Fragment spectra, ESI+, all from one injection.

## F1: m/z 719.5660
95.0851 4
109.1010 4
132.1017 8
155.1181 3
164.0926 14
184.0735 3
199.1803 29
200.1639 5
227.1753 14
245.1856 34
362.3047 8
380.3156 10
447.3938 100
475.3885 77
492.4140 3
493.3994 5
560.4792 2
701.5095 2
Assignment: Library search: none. Candidate ion formulas, none certain: C39H80N2O7P+, score 0.37. Low-mass fragments fit 132.1017 C6H14NO2+. RT = 872 s

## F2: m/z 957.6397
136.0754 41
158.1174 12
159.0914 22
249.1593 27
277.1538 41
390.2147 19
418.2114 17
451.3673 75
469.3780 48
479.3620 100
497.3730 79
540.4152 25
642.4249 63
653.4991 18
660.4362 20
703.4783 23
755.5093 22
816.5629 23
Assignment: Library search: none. Formula: undetermined. Low-mass fragments fit 159.0914 C10H11N2+, 158.1174 C8H16NO2+, 136.0754 C8H10NO+. RT = 867 s

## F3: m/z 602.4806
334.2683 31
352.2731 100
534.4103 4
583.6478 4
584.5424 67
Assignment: Best ion formula, uncertain: C34H68NO5S+. This scan alone may not settle the call. Some main peaks are unassigned, so the spectrum may be mixed. RT = 875 s

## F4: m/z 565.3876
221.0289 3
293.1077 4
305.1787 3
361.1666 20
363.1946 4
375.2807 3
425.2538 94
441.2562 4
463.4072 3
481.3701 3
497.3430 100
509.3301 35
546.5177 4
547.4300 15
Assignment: Best ion formula, uncertain: C36H53O5+. This scan alone may not settle the call. RT = 874 s

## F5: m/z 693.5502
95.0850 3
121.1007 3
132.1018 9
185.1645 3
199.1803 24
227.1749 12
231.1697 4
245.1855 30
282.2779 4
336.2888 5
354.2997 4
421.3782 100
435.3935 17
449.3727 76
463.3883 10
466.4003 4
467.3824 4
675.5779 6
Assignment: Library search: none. Candidate ion formulas, none certain: C37H78N2O7P+, score 0.21. Low-mass fragments fit 132.1018 C6H14NO2+. RT = 875 s

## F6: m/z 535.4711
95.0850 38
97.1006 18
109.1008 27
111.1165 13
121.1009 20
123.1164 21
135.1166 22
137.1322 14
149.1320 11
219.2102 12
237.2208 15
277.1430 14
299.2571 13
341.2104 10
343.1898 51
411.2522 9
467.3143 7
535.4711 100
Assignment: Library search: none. Formula: undetermined. Low-mass fragments fit 149.1320 C11H17+, 137.1322 C10H17+, 135.1166 C10H15+, 123.1164 C9H15+, 121.1009 C9H13+, 111.1165 C8H15+, 109.1008 C8H13+, 97.1006 C7H13+, 95.0850 C7H11+. RT = 875 s

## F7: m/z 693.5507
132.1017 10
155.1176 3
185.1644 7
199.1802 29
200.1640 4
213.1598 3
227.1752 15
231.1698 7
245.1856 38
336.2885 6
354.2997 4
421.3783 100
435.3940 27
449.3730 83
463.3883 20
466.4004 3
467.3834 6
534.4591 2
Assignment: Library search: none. Candidate ion formulas, none certain: C37H78N2O7P+, score 0.31. Low-mass fragments fit 132.1017 C6H14NO2+. RT = 866 s

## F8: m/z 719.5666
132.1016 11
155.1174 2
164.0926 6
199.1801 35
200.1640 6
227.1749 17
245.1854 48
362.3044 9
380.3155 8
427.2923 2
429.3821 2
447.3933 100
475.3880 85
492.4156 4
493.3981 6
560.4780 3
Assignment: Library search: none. Candidate ion formulas, none certain: C39H80N2O7P+, score 0.44. Low-mass fragments fit 132.1016 C6H14NO2+. RT = 862 s

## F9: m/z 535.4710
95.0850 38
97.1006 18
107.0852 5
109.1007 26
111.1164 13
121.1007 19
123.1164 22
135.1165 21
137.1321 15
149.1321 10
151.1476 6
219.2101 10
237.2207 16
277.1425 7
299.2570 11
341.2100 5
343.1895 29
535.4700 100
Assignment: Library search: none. Formula: undetermined. Low-mass fragments fit 151.1476 C11H19+, 149.1321 C11H17+, 137.1321 C10H17+, 135.1165 C10H15+, 123.1164 C9H15+, 121.1007 C9H13+, 111.1164 C8H15+, 109.1007 C8H13+, 107.0852 C8H11+, 97.1006 C7H13+, 95.0850 C7H11+. RT = 864 s

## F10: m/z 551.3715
95.0851 39 C7H11+
109.1008 36 C8H13+
121.1009 23 C9H13+
135.1168 36 C10H15+
221.0806 58 C12H13O4+
275.1284 30 C16H19O4+
277.1426 41 C16H21O4+
293.1378 85 C16H21O5+
341.1760 24
347.1848 42 C20H27O5+
357.2041 32 C22H29O4+
358.2093 25
359.1843 64 C21H27O5+
415.2440 25
427.2458 46 C26H35O5+
483.3063 37
495.3083 32 C31H43O5+ (loss of C4H8)
533.2798 100
Assignment: Best ion formula, uncertain: C35H51O5+. Likely class: Prenol lipids. RT = 861 s.
Structure candidates for C35H50O5 [M+H]+, most likely first: 0.06 CC(C)=CCCC1(C)C(CC=C(C)C)CC2(CC=C(C)C)C(=O)C1(C(=O)C(C)C)C(=O)C1=C2OC(C)(C)C2OC12 (in silico); 0.04 CC(C)=CCCC(C)=CCC12CC3C(C4OC4(C)C)C(CC=C(C)C)(C1=O)C(=O)C(C(=O)C(C)C)(C2=O)C3(C)C; 0.90 not listed

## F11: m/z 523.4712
95.0852 30 C7H11+
97.1008 13 C7H13+
99.0798 1
109.1009 25 C8H13+
111.1165 13 C8H15+
121.1011 1
123.1166 20 C9H15+
125.1322 6 C9H17+
135.1170 1
137.1324 14 C10H17+
151.1480 7 C11H19+
165.1639 1 C12H21+
207.2105 6 C15H27+
225.2210 4 C15H29O+
523.4719 100 C33H63O4+ (precursor)
Assignment: Best ion formula, uncertain: C33H63O4+. RT = 877 s

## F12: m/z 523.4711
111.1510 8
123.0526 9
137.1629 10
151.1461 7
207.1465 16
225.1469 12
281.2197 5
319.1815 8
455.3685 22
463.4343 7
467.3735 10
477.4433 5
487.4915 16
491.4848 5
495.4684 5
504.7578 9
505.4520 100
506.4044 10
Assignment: The ion is C33H63O4+. This scan alone may not settle the call. RT = 863 s

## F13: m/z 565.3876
203.1794 5 C15H23+
221.0806 93 C12H13O4+
239.0912 17 C12H15O5+
265.1070 6 C14H17O5+
277.1439 7 C16H21O4+
291.1585 12 C17H23O4+
293.1379 51 C16H21O5+
305.1380 8 C17H21O5+
307.1529 7 C17H23O5+
343.1901 6 C21H27O4+
357.2059 6 C22H29O4+
361.2000 7 C21H29O5+
363.2174 6 C21H31O5+
373.2002 15 C22H29O5+
425.2690 10 C27H37O4+
441.2628 100 C27H37O5+
497.3255 24 C31H45O5+ (loss of C5H8)
509.3250 11 C32H45O5+ (loss of C4H8)
Assignment: C36H53O5+; most likely C36H52O5 as [M+H]+. No structure assigned. RT = 874 s.
Structure candidates for C36H52O5 [M+H]+, most likely first: 0.14 CCC(C)C(=O)C12C(=O)C3=C(OC(C)(C)C4OC34)C(CC=C(C)C)(CC(CC=C(C)C)C1(C)CCC=C(C)C)C2=O (in silico); 0.86 not listed

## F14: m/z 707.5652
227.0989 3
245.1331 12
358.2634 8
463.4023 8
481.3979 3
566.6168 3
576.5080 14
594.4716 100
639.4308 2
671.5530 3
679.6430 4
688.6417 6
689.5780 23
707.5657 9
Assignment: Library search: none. Candidate ion formulas, none certain: C38H80N2O7P+, score 0.10. RT = 877 s

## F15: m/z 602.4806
109.1009 2
124.0060 13 C2H6NO3S+
234.1445 2
334.2407 94 C17H36NO3S+
352.2510 100 C17H38NO4S+
584.4701 28 C34H66NO4S+ (loss of H2O)
602.4810 26 C34H68NO5S+ (precursor)
Assignment: Best ion formula, uncertain: C34H68NO5S+. This scan alone may not settle the call. RT = 875 s

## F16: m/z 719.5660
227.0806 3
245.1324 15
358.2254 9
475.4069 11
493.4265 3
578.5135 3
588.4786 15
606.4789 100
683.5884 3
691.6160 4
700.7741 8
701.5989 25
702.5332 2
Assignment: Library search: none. Candidate ion formulas, none certain: C39H80N2O7P+, score 0.15. RT = 872 s

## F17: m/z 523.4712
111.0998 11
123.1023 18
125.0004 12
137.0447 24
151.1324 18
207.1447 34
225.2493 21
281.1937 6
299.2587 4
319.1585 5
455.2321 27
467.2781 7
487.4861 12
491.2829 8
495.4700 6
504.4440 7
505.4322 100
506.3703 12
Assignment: The ion is C33H63O4+. This scan alone may not settle the call. RT = 877 s

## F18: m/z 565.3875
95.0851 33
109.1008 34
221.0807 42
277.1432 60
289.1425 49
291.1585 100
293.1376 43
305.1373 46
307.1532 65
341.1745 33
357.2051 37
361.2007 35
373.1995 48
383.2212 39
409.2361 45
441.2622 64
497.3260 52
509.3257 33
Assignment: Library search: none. Candidate ion formulas, none certain: C36H53O5+, score 0.78. Assuming C36H53O5+: fragments: 509.3257 C32H45O5+, 497.3260 C31H45O5+, 441.2622 C27H37O5+, 409.2361 C26H33O4+, 383.2212 C24H31O4+, 373.1995 C22H29O5+, 361.2007 C21H29O5+, 357.2051 C22H29O4+, 341.1745 C21H25O4+, 307.1532 C17H23O5+, 305.1373 C17H21O5+, 293.1376 C16H21O5+, 291.1585 C17H23O4+, 289.1425 C17H21O4+, 277.1432 C16H21O4+, 221.0807 C12H13O4+, 109.1008 C8H13+, 95.0851 C7H11+. Mass differences fit C4H8 to 509.3257, C5H8 to 497.3260. RT = 865 s

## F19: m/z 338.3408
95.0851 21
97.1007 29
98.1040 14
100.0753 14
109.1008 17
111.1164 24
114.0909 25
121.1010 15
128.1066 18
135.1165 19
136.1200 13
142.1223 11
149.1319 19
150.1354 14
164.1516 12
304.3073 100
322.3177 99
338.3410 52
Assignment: The ion is C22H44NO+. RT = 868 s

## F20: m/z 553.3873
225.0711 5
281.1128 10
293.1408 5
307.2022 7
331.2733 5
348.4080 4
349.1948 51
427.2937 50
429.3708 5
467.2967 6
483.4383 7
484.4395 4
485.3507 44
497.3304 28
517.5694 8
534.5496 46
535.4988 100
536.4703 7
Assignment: Best ion formula, uncertain: C35H53O5+. This scan alone may not settle the call. Some main peaks are unassigned, so the spectrum may be mixed. RT = 868 s

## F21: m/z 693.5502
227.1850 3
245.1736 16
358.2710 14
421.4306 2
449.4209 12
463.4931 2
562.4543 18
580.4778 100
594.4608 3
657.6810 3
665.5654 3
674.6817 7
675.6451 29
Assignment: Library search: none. Candidate ion formulas, none certain: C37H78N2O7P+, score 0.08. RT = 875 s

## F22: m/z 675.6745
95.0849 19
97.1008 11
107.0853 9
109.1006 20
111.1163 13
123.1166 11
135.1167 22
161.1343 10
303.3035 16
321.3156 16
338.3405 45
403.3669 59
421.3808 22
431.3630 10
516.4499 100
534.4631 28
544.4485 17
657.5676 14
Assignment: Best ion formula, uncertain: C44H87N2O2+. Another ion of the same compound would help confirm this. RT = 860 s

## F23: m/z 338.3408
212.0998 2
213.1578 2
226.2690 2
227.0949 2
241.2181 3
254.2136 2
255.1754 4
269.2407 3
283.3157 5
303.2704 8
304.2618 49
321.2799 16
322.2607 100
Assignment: Best ion formula, uncertain: C22H44NO+. This scan alone may not settle the call. Some main peaks are unassigned, so the spectrum may be mixed. RT = 868 s

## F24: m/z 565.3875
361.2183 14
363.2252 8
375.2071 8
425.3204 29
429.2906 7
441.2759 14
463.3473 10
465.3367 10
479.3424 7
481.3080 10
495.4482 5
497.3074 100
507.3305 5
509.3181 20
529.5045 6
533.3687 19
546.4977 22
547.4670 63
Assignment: Best ion formula, uncertain: C36H53O5+. This scan alone may not settle the call. Some main peaks are unassigned, so the spectrum may be mixed. RT = 865 s

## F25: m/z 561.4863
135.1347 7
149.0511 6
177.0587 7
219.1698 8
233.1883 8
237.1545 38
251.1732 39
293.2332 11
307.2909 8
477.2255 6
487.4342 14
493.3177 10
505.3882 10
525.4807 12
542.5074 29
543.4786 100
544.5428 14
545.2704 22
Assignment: Best ion formula, uncertain: C36H65O4+. RT = 878 s

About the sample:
Source given for the study: soil microbial community
MS platform: LTQ Orbitrap Velos Pro
Study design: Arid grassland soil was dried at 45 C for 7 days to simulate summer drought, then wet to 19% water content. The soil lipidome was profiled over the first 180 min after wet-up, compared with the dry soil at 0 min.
Time: 180 min after wet-up
Treatment: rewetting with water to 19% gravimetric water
Material: arid grassland soil
Method: LC-MS/MS positive mode, reversed-phase lipidomics
Data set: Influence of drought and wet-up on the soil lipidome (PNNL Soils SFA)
Keywords: soil lipidomics, drought, wet-up
